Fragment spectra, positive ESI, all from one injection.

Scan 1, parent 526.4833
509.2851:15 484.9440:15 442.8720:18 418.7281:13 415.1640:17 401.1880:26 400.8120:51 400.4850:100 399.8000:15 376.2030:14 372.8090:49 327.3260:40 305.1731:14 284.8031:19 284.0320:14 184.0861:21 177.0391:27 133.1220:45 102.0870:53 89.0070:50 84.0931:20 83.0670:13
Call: Best ion formula, uncertain: C32H64NO4+. Some main peaks are unassigned, so the spectrum may be mixed. Elutes at 54.9 min.

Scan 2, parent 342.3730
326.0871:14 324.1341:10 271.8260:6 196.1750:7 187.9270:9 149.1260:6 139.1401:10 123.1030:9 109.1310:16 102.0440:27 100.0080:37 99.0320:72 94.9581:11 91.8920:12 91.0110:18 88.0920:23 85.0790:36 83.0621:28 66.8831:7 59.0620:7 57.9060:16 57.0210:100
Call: Best ion formula, uncertain: C22H48NO+. Some main peaks are unassigned, so the spectrum may be mixed. Elutes at 54.9 min.

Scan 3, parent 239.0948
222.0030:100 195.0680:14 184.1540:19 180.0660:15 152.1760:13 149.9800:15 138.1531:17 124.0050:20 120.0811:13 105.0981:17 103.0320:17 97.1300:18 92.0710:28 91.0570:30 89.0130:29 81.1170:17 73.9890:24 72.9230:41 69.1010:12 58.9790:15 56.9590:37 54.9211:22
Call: No annotation. Elutes at 54.9 min.

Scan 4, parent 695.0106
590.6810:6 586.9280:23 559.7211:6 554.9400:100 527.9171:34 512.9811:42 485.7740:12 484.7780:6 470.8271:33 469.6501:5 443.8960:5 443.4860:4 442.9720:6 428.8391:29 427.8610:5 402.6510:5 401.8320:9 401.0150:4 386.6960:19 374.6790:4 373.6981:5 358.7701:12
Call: Reads as inorganic or metal-containing ion. Elutes at 54.9 min.

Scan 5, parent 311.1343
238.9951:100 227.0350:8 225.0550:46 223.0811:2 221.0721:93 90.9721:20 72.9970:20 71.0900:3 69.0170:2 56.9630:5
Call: Reads as siloxane background ion. A better scan would help confirm this. Elutes at 54.9 min.

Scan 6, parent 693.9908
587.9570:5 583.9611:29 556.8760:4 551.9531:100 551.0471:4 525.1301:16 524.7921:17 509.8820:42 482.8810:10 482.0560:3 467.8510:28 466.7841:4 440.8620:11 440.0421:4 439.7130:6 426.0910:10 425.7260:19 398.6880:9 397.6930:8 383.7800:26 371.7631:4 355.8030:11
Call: Reads as inorganic or metal-containing ion. Elutes at 54.9 min.

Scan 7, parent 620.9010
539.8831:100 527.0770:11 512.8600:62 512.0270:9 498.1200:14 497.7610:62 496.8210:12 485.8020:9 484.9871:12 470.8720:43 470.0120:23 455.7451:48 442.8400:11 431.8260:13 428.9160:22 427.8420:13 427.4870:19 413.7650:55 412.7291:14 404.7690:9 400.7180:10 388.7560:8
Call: Reads as inorganic or metal-containing ion. Elutes at 54.9 min.

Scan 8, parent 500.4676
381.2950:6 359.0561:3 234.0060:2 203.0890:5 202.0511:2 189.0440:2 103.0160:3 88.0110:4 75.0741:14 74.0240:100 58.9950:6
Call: Best ion formula, uncertain: C30H62NO4+. Elutes at 54.9 min.
Annotated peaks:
- 74.0240: C2H4NO2+

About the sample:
Source: Homo sapiens
Instrument: Orbitrap Eclipse
Run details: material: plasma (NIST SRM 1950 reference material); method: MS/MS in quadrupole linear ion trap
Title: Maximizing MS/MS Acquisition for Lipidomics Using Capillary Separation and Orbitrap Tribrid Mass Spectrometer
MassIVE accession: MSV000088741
